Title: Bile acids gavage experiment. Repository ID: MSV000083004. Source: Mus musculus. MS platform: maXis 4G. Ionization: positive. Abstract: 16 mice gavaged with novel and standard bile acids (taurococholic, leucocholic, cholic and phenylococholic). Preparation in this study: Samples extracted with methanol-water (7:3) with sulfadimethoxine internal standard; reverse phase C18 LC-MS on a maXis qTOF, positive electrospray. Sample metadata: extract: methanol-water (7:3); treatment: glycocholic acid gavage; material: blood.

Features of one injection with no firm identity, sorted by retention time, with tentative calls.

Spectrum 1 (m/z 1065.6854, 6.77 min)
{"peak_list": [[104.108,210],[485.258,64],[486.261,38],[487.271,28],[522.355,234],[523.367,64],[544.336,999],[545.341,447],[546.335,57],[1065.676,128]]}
Ion formula C52H104N2NaO14P2+; adduct and structure open. Much of the strong signal is not assigned to this ion.

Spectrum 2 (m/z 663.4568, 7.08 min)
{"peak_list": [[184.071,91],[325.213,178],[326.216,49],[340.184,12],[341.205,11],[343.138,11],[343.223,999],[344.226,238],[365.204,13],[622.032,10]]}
Ion formula C40H64NaO6+; adduct and structure open. This scan alone may not settle the call. (p = 0.92).
Peak formulas, by exact mass: 325.213 C20H30NaO2+; 343.223 C20H32NaO3+

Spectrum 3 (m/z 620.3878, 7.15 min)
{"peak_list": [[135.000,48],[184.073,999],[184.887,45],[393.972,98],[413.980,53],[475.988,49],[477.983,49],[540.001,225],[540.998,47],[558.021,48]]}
Best ion formula, uncertain: C31H59NO9P+. Likely class: Glycerophospholipids. (p = 0.82)

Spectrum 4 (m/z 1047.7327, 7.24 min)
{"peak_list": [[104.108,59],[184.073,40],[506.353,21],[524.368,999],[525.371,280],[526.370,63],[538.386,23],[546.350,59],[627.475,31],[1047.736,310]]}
Ion formula C52H109N2O14P2+; adduct and structure open. Much of the strong signal is not assigned to this ion.

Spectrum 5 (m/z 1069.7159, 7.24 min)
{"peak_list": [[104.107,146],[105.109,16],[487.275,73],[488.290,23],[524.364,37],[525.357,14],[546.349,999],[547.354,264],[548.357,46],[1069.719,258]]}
Ion formula C52H108N2NaO14P2+; adduct and structure open. Much of the strong signal is not assigned to this ion.

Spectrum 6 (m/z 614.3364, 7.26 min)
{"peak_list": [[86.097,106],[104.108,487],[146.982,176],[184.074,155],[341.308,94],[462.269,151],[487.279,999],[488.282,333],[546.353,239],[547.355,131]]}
Best ion formula, uncertain: C29H54NNaO9P+. Another ion of the same compound would help confirm this. (p = 0.52).
Peak formulas, by exact mass: 86.097 C5H12N+; 104.108 C5H14NO+; 146.982 C2H5NaO4P+; 487.279 C23H45NaO7P+

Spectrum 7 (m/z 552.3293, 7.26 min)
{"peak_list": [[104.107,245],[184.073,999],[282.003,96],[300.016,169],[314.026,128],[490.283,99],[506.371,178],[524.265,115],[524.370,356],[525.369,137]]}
Best ion formula, uncertain: C26H51NO9P+. This scan alone may not settle the call. (p = 0.65).
Peak formulas, by exact mass: 104.107 C5H14NO+

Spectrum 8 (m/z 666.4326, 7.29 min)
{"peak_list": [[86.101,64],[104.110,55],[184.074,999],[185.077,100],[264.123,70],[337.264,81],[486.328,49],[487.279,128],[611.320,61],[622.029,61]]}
A weak lead: PC 25:1;O2, C33H64NO10P, [M+H]+. (p = 0.76).
Peak formulas, by exact mass: 264.123 C14H18NO4+
